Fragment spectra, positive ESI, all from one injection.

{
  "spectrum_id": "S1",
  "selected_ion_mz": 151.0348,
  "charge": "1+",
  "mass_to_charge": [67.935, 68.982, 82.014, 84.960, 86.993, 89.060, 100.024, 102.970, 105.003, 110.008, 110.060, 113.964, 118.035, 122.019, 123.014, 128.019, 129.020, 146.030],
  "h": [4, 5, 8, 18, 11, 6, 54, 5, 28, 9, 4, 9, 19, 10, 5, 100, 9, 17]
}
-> Likely magnesium adduct ion: MgC5H7N2O2+. This scan alone may not settle the call. (p = 0.76). Retention 0.3 min.

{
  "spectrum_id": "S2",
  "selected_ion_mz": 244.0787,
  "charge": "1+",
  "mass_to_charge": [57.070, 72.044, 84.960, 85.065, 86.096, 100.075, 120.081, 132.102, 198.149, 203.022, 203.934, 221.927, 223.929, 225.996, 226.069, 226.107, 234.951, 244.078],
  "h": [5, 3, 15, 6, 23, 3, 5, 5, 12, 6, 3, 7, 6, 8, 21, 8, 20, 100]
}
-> Ion formula C8H15NNaO6+; adduct and structure open. This scan alone may not settle the call. Retention 0.3 min.

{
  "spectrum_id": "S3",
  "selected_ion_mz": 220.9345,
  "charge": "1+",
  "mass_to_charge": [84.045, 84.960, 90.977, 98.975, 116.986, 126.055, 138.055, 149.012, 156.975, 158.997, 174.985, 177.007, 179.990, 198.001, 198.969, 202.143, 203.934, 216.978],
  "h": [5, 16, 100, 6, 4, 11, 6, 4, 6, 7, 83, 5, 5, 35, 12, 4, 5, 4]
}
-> Reads as inorganic or metal-containing ion. (p = 0.80). Retention 0.2 min.

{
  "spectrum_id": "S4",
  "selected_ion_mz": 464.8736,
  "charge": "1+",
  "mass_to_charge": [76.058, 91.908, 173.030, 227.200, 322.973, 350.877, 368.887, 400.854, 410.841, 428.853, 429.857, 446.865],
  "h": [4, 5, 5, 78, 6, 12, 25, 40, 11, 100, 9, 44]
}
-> Reads as inorganic or metal-containing ion. (p = 0.80). Retention 0.3 min.

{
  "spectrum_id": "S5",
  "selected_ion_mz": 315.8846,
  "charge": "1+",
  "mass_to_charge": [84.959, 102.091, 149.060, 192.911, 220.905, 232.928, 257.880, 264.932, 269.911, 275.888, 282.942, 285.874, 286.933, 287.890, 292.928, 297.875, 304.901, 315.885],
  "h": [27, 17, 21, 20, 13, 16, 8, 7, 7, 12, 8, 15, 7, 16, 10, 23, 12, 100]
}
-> Reads as inorganic or metal-containing ion. (p = 0.80). Retention 0.3 min.

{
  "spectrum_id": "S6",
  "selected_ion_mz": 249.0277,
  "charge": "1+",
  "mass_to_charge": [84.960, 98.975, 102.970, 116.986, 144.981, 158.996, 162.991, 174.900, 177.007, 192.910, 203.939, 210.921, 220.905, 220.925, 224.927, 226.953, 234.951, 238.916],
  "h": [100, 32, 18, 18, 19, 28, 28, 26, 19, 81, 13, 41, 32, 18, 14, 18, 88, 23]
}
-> Reads as inorganic or metal-containing ion. (p = 0.80). Retention 0.3 min.

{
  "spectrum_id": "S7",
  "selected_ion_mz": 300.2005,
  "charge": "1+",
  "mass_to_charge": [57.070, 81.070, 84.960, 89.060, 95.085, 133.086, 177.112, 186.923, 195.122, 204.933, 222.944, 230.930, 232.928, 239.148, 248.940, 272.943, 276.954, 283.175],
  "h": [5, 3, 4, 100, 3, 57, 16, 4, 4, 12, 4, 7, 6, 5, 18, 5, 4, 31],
  "ion": ["C4H9+", "", "", "C4H9O2+", "", "C6H13O3+", "", "", "C8H19O5+", "", "", "", "", "C10H23O6+ (loss of C2H7NO)", "", "", "", "C12H27O7+ (loss of NH3)"]
}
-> Likely Hexaethylene glycol, OCCOCCOCCOCCOCCOCCO (C12H26O7, [M+NH4]+). (p = 0.90). Retention 0.3 min.
Possible structures for C12H26O7 [M+NH4]+ (probability): Hexaethylene glycol, OCCOCCOCCOCCOCCOCCO: 0.90; not listed: 0.10

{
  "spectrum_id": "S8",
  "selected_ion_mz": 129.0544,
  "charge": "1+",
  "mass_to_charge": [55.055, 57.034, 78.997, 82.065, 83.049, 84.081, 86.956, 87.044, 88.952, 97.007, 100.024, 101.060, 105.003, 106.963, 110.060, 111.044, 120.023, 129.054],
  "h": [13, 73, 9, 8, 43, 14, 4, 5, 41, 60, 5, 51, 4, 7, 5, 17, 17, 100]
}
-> Precursor loses H2O to 111.044, CO to 101.060, CH2O2 to 83.049, C2H2O3 to 55.055. Fragments with one fitting formula: 111.044 C6H7O2+, 101.060 C5H9O2+, 87.044 C4H7O2+, 83.049 C5H7O+, 57.034 C3H5O+, 55.055 C4H7+. Formula: undetermined. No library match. Retention 0.4 min.

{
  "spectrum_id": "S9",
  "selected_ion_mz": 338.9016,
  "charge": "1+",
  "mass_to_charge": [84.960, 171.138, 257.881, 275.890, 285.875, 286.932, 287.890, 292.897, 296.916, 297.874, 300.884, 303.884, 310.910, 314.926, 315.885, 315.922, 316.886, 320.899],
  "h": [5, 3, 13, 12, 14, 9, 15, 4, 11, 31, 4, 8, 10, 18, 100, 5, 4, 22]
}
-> Reads as inorganic or metal-containing ion. (p = 0.80). Retention 0.3 min.

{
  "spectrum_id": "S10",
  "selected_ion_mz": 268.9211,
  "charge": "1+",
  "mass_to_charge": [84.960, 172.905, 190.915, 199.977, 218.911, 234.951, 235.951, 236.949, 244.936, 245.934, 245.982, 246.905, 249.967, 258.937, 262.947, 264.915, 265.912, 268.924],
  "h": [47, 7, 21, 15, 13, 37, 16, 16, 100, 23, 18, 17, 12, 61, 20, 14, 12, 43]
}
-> Reads as inorganic or metal-containing ion. (p = 0.80). Retention 0.3 min.

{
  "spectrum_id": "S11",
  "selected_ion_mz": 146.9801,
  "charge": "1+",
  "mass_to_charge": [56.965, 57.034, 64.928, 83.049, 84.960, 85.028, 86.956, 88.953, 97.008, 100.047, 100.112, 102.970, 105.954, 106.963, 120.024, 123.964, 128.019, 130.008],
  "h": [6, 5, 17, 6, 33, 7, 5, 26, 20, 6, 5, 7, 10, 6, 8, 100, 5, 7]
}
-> Reads as inorganic or metal-containing ion. This scan alone may not settle the call. (p = 0.78). Retention 0.3 min.

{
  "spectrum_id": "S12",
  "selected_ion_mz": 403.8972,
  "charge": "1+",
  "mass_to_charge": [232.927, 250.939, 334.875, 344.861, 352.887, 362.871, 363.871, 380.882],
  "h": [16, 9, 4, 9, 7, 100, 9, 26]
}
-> Reads as inorganic or metal-containing ion. (p = 0.80). Retention 0.4 min.

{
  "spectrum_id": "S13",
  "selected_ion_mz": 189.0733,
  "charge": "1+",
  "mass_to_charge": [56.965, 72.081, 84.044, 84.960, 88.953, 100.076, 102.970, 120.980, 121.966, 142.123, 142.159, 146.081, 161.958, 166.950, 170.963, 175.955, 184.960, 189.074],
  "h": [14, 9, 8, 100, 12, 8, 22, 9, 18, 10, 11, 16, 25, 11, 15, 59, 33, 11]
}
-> Ion formula probably C7H10N4NaO+. This ion alone may not settle the call. Much of the strong signal is not assigned to this ion. Retention 0.4 min.

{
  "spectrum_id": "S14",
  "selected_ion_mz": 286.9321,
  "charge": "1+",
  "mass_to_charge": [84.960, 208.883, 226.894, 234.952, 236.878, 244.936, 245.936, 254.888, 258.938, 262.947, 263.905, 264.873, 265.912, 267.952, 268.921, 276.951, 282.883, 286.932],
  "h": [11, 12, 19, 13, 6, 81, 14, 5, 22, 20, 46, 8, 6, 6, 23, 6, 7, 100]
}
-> Reads as inorganic or metal-containing ion. (p = 0.80). Retention 0.4 min.

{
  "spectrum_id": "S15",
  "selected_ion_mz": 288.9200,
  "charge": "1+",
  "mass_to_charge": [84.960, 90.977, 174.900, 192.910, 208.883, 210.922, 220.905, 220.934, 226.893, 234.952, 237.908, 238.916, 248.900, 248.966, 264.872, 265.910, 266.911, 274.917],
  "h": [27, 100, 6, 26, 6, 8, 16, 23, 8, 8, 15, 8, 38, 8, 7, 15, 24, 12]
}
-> Reads as inorganic or metal-containing ion. (p = 0.80). Retention 0.3 min.

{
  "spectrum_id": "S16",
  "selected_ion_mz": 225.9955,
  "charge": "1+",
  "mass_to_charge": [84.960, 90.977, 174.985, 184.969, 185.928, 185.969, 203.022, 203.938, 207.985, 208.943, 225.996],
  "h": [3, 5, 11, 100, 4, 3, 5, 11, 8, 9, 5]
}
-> Reads as inorganic or metal-containing ion. (p = 0.80). Retention 0.3 min.

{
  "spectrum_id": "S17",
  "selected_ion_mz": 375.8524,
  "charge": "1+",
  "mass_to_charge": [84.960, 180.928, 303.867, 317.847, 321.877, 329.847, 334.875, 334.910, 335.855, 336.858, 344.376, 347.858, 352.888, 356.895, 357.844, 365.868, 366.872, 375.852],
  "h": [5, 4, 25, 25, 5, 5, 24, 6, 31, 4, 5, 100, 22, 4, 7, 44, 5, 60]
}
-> Reads as inorganic or metal-containing ion. (p = 0.80). Retention 0.3 min.

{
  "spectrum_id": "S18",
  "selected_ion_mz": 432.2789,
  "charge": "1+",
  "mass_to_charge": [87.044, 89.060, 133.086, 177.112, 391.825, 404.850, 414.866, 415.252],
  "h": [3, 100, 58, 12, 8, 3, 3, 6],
  "ion": ["", "C4H9O2+", "C6H13O3+", "C8H17O4+", "", "", "", "C18H39O10+ (loss of NH3)"]
}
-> Likely Nonaethylene glycol, OCCOCCOCCOCCOCCOCCOCCOCCOCCO (C18H38O10, [M+NH4]+). Likely class: Organooxygen compounds. (p = 0.87). Retention 0.3 min.
Possible structures for C18H38O10 [M+NH4]+ (probability): Nonaethylene glycol, OCCOCCOCCOCCOCCOCCOCCOCCOCCO: 0.87; not listed: 0.13

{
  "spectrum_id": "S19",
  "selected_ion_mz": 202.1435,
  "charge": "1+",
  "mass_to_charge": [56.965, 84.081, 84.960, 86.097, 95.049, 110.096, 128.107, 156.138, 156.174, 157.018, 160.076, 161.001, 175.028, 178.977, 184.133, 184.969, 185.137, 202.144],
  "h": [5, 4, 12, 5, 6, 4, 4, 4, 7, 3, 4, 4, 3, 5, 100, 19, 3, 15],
  "ion": ["", "C5H10N+", "", "C5H12N+", "C6H7O+", "", "", "", "", "", "", "", "", "", "C10H18NO2+ (loss of H2O)", "", "", "precursor"]
}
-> Ion formula probably C10H20NO3+. (p = 0.88). Retention 0.2 min.

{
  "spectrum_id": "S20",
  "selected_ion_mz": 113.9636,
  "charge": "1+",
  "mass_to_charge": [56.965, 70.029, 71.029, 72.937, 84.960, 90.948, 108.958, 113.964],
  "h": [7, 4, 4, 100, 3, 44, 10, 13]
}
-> Likely iron adduct ion: FeC2H4NO+. (p = 0.97). Retention 0.3 min.

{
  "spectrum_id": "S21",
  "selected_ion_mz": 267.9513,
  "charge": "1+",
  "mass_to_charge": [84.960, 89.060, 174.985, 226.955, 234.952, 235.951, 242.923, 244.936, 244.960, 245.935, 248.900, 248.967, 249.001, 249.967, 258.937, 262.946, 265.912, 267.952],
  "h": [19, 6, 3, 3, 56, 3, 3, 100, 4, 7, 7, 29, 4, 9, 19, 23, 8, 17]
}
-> Reads as inorganic or metal-containing ion. (p = 0.80). Retention 0.3 min.

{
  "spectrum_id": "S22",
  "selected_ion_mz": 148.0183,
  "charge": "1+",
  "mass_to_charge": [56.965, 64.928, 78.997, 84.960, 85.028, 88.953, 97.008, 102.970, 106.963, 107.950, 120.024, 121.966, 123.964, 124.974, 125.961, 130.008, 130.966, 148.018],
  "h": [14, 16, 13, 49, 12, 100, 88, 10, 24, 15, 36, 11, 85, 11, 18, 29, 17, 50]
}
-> Precursor loses H2O to 130.008, CO to 120.024. Fragments with one fitting formula: 85.028 C4H5O2+. Formula: undetermined. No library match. Retention 0.3 min.

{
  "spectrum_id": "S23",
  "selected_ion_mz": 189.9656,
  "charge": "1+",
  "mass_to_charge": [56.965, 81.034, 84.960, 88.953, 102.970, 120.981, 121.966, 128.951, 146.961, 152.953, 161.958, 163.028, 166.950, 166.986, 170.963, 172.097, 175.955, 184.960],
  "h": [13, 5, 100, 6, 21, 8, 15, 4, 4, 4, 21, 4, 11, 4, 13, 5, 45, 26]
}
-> Reads as inorganic or metal-containing ion. (p = 0.80). Retention 0.4 min.

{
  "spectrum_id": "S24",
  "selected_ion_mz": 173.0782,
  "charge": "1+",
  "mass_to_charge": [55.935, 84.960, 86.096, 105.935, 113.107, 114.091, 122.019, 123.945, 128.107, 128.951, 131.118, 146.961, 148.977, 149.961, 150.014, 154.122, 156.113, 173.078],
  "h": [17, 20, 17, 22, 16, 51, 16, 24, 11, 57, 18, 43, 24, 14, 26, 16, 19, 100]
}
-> Formula: undetermined. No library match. Retention 0.3 min.

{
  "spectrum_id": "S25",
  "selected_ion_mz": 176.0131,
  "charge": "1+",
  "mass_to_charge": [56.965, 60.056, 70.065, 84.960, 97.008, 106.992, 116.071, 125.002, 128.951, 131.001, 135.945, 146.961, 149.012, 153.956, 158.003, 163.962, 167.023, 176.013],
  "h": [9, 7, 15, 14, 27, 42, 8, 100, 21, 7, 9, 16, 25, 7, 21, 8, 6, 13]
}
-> Likely calcium adduct ion: CaC6H6N3O+. (p = 0.83). Retention 0.3 min.

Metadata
Mass spectrometer: Q Exactive
Study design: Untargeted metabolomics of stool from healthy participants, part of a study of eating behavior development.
Method: C18 RP-UHPLC, Q Exactive, positive mode
Run type: blank
Project: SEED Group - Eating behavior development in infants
